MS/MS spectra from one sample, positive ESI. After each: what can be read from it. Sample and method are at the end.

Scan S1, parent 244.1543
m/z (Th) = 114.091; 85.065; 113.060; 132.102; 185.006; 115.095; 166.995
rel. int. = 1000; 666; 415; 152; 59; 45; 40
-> Unassigned. It comes off at 1.6 min.

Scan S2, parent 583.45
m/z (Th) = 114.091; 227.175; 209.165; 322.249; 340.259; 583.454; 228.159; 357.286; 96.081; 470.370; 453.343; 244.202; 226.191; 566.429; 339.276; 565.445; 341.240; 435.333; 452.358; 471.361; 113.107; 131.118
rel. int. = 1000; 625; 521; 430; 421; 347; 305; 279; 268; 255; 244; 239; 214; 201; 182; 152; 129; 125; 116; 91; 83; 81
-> Fragments with one fitting formula: 113.107 C6H13N2+, 96.081 C6H10N+. It comes off at 1.6 min.

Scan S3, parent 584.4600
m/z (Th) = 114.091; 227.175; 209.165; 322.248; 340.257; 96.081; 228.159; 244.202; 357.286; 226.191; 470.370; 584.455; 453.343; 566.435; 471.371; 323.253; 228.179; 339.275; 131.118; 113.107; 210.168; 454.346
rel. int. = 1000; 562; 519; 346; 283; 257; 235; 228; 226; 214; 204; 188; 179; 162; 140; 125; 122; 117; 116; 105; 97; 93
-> Tentative composition C30H59N6O5+. The selected precursor is its M+1 isotope peak. Estimated probability 0.58. It comes off at 1.6 min.

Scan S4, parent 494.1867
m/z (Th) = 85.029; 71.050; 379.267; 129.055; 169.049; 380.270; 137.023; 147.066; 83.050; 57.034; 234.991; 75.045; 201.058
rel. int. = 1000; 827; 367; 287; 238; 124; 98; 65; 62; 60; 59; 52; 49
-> Fragments with one fitting formula: 85.029 C4H5O2+, 83.050 C5H7O+, 75.045 C3H7O2+, 57.034 C3H5O+. It comes off at 1.7 min.

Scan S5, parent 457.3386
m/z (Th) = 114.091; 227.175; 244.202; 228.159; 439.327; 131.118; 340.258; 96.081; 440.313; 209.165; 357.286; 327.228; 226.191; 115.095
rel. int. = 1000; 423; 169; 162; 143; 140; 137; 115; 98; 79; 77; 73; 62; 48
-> Fragments with one fitting formula: 96.081 C6H10N+. It comes off at 1.7 min.

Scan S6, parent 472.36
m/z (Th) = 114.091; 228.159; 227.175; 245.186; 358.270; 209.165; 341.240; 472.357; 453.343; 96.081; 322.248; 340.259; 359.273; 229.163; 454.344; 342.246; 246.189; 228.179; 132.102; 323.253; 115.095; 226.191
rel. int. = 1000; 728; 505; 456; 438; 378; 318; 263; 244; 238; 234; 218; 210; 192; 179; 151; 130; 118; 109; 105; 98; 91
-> Fragments with one fitting formula: 96.081 C6H10N+. It comes off at 1.7 min.

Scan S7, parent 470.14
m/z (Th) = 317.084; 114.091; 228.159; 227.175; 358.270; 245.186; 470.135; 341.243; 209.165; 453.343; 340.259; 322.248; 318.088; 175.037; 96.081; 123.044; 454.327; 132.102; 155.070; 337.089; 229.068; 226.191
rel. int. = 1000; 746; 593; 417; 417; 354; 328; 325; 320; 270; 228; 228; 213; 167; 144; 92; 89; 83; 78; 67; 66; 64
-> Fragments with one fitting formula: 96.081 C6H10N+. It comes off at 1.7 min.

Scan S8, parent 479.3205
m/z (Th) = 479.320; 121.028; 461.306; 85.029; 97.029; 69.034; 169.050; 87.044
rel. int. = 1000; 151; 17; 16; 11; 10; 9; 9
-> Fragments with one fitting formula: 87.044 C4H7O2+, 85.029 C4H5O2+. It comes off at 1.7 min.

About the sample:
Organism: Euphorbiaceae
MS platform: Q-Exactive Plus
Preparation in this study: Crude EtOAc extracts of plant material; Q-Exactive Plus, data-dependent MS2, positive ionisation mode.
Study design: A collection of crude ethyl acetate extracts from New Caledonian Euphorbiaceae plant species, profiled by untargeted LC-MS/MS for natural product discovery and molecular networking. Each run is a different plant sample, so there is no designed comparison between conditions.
Material: plant crude extract
Method: Q-Exactive Plus, ddMS2, positive mode
Extract: ethyl acetate
Setting: New Caledonia
Dataset: New Caledonian Euphorbiaceae part1
MassIVE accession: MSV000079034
